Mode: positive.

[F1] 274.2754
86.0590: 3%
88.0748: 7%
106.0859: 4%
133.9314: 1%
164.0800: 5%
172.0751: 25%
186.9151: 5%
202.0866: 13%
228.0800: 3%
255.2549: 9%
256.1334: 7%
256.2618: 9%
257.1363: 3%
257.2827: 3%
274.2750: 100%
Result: Best ion formula, uncertain: C16H36NO2+. A better scan would help confirm this. Observed at 852 s.

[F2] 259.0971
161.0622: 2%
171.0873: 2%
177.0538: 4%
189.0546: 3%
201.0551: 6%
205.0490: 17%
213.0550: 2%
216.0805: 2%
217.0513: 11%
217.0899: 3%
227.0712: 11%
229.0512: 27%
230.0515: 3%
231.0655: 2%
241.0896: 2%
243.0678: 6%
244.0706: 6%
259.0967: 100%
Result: Ion formula C15H15O4+; adduct and structure open. A better scan would help confirm this. Observed at 852 s.

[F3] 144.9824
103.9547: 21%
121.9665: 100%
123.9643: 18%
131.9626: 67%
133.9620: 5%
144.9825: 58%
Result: Likely inorganic or metal-containing ion. Observed at 853 s.

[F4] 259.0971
146.0341: 2%
161.0591: 2% <C10H9O2+>
177.0537: 3%
187.0397: 2% <C11H7O3+>
189.0568: 5%
202.0268: 6% <C11H6O4+•>
202.0633: 2% <C12H10O3+•>
202.0880: 3%
205.0506: 11% <C11H9O4+>
213.0542: 3% <C13H9O3+>
214.0522: 3%
217.0507: 6% <C12H9O4+>
217.0902: 3%
227.0690: 10%
229.0508: 19% <C13H9O4+>
243.0614: 4%
244.0717: 4%
259.0967: 100% <C15H15O4+ (precursor)>
Result: [M+H]+ of C15H14O4; a weak lead is Xanthoxyletin, COc1c2c(cc3oc(=O)ccc13)OC(C)(C)C=C2 or something close to it. A better scan would help confirm this. Observed at 854 s.
Ranked candidates for C15H14O4 [M+H]+: 4-methoxy-8,8-dimethylpyrano[2,3-f]chromen-2-one, COc1cc(=O)oc2c3c(ccc12)OC(C)(C)C=C3: 12%; Xanthoxyletin, COc1c2c(cc3oc(=O)ccc13)OC(C)(C)C=C2: 8%; Alloxanthoxyletin, COc1cc2oc(=O)ccc2c2c1C=CC(C)(C)O2: 7%; 5-Methoxyseselin, COc1cc2c(c3oc(=O)ccc13)C=CC(C)(C)O2: 4%; not listed: 69%

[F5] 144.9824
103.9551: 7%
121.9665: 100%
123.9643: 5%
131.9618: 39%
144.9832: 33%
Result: Likely inorganic or metal-containing ion. Observed at 854 s.

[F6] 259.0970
115.0584: 2%
173.0650: 2%
177.0558: 3% <C10H9O3+>
188.0460: 3%
189.0551: 6% <C11H9O3+>
200.0437: 2%
201.0544: 4% <C12H9O3+>
202.0279: 3%
205.0493: 13% <C11H9O4+>
217.0486: 7%
217.0868: 4% <C13H13O3+>
227.0695: 4%
229.0491: 24% <C13H9O4+>
230.0547: 2%
231.0627: 3%
243.0672: 10%
244.0730: 5%
259.0977: 100% <C15H15O4+ (precursor)>
Result: [M+H]+ of C15H14O4; a weak lead is Xanthoxyletin, COc1c2c(cc3oc(=O)ccc13)OC(C)(C)C=C2 or something close to it. A better scan would help confirm this. Observed at 855 s.
Ranked candidates for C15H14O4 [M+H]+: 4-methoxy-8,8-dimethylpyrano[2,3-f]chromen-2-one, COc1cc(=O)oc2c3c(ccc12)OC(C)(C)C=C3: 12%; Xanthoxyletin, COc1c2c(cc3oc(=O)ccc13)OC(C)(C)C=C2: 8%; Alloxanthoxyletin, COc1cc2oc(=O)ccc2c2c1C=CC(C)(C)O2: 7%; 5-Methoxyseselin, COc1cc2c(c3oc(=O)ccc13)C=CC(C)(C)O2: 4%; not listed: 69%

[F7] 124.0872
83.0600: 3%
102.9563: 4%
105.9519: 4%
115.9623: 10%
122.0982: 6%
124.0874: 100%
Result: Ion formula C6H10N3+; adduct and structure open. A better scan would help confirm this. Observed at 855 s.

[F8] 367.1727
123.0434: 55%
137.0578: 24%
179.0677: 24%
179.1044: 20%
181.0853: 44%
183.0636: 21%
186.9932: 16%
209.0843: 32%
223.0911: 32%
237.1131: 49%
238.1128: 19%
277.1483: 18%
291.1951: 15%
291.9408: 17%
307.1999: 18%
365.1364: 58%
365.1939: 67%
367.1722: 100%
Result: Best ion formula, uncertain: C17H28NaO7+. The call may need more than this one scan. Observed at 856 s.

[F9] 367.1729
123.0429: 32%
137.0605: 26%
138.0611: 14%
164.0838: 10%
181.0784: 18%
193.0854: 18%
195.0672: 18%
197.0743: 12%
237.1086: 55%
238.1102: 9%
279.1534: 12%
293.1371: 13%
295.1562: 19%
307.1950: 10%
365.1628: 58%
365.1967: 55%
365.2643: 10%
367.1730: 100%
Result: Best ion formula, uncertain: C17H28NaO7+. The call may need more than this one scan. Observed at 857 s.

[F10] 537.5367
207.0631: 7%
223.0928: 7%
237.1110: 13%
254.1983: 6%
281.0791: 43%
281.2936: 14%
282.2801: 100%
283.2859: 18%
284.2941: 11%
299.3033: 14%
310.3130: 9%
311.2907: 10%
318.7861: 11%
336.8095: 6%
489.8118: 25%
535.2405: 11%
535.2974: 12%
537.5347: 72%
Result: Best ion formula, uncertain: C34H69N2O2+. Observed at 857 s.

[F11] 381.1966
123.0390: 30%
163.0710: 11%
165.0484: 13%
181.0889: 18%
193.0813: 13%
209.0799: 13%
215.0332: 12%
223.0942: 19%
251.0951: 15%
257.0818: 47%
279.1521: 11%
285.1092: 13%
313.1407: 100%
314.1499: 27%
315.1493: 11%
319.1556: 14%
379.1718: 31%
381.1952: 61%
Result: No annotation. Observed at 858 s.

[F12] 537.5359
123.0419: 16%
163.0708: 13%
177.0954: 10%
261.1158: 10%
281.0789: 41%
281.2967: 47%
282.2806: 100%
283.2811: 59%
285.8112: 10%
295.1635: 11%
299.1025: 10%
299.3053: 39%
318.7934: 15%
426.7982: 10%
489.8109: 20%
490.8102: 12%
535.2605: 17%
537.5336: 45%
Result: C34H69N2O2+; most likely C34H68N2O2 as [M+H]+. No structure assigned. Observed at 858 s.

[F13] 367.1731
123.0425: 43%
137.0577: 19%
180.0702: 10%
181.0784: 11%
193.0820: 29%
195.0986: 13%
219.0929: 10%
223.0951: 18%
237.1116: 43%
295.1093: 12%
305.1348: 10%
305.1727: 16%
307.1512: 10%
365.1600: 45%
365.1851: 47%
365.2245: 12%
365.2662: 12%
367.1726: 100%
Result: Best ion formula, uncertain: C17H28NaO7+. The call may need more than this one scan. Observed at 859 s.

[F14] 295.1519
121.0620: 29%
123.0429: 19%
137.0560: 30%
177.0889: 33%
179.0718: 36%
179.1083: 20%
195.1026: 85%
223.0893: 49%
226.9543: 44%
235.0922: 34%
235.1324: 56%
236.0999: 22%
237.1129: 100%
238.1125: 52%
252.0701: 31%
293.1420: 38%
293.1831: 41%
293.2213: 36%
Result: Likely inorganic or metal-containing ion. A better scan would help confirm this. Observed at 861 s.

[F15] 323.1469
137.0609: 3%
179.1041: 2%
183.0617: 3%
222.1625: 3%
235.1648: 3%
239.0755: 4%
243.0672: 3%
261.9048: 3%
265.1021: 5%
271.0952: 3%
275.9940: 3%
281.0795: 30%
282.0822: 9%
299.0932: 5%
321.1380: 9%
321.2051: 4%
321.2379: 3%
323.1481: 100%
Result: Best ion formula, uncertain: C15H24NaO6+. A better scan would help confirm this. Observed at 862 s.

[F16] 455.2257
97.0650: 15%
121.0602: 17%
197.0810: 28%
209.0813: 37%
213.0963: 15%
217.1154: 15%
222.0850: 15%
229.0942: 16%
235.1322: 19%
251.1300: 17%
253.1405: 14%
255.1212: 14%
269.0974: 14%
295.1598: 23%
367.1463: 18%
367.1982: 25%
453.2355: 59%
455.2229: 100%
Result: Small ions: 97.0650 C6H9O+. Observed at 863 s.

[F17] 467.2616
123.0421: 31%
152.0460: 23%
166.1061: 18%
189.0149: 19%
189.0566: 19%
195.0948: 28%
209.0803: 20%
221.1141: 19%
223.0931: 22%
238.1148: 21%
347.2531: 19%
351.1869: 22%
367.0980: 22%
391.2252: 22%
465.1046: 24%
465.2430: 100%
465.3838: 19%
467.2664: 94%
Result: Small ions: 152.0460 C6H6N3O2+. Observed at 864 s.

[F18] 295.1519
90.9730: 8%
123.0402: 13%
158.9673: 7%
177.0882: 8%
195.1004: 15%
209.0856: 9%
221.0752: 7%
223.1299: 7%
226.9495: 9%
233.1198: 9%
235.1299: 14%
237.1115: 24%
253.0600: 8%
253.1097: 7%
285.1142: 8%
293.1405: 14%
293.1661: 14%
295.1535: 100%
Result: Likely inorganic or metal-containing ion. A better scan would help confirm this. Observed at 865 s.

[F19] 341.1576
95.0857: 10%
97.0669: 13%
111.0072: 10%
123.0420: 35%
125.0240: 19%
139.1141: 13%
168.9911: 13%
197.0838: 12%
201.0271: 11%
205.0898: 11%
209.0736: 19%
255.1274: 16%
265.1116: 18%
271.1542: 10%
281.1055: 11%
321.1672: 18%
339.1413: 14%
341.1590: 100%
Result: Small ions: 125.0240 C6H5O3+, 111.0072 C5H3O3+, 95.0857 C7H11+. Observed at 865 s.

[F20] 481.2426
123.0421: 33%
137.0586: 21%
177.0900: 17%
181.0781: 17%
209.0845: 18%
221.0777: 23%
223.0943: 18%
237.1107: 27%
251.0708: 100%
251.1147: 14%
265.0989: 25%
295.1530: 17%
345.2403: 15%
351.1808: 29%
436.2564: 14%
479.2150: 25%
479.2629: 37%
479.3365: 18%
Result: Unassigned. Observed at 865 s.

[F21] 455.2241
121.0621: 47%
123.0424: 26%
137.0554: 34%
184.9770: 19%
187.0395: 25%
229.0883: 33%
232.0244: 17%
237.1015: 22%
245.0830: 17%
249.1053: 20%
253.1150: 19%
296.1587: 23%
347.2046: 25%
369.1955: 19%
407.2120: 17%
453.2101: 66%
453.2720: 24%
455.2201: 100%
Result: Unknown. Observed at 867 s.

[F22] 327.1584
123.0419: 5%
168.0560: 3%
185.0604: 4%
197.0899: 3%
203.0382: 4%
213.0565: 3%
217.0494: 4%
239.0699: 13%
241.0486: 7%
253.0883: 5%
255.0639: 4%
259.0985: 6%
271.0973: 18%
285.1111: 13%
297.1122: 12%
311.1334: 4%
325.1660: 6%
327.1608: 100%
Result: Ion formula C20H23O4+; adduct and structure open. A better scan would help confirm this. Observed at 870 s.

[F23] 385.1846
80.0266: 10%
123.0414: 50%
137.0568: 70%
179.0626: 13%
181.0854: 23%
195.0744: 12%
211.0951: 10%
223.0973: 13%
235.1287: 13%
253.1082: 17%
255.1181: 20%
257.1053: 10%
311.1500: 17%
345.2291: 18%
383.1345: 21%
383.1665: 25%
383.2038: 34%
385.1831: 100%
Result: Unknown. Observed at 870 s.

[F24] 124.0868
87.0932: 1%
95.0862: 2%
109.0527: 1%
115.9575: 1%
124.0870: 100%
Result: Best ion formula, uncertain: C6H10N3+. Observed at 871 s.

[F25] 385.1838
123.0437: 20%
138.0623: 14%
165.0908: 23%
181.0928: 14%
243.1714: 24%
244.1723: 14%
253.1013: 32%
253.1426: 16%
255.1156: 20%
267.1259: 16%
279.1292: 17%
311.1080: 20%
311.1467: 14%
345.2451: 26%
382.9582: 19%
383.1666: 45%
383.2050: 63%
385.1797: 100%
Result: Precursor loses C5H8O4 to 253.1426. Observed at 871 s.

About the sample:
Source: Citrus sinensis
Mass spectrometer: maXis 4G
Preparation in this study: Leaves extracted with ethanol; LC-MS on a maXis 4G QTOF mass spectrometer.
Method: maXis 4G LC-MS
Extract: ethanol
Material: leaf
Dataset: UCR citrus survivor study orchard samples 2018
